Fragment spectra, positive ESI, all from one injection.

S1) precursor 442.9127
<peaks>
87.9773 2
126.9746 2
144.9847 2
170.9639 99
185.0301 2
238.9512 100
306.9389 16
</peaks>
Reads as inorganic or metal-containing ion. Retention time: 11.3 min.

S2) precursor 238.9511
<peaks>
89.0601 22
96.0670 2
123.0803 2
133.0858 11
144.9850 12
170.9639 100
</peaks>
No annotation. Retention time: 11.6 min.

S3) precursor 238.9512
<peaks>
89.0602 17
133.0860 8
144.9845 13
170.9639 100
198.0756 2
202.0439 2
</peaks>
Not annotated. Retention time: 12.2 min.

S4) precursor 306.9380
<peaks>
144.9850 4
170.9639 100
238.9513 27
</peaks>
Reads as inorganic or metal-containing ion. Retention time: 12.5 min.

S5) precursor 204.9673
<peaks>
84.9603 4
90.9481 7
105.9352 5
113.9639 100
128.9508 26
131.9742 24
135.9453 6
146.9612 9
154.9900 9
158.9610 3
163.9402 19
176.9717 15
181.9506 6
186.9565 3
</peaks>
Reads as inorganic or metal-containing ion. Retention time: 14.2 min.

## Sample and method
Organism or sample type: Stachytarpheta cayennensis
Acquired on: Q Exactive
Preparation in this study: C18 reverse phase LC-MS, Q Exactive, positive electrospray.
Material: plant
Extract: methanol-water (4:1)
Method: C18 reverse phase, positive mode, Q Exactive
Latitude and longitude as deposited: 21.64 N, 158.06 W
Project: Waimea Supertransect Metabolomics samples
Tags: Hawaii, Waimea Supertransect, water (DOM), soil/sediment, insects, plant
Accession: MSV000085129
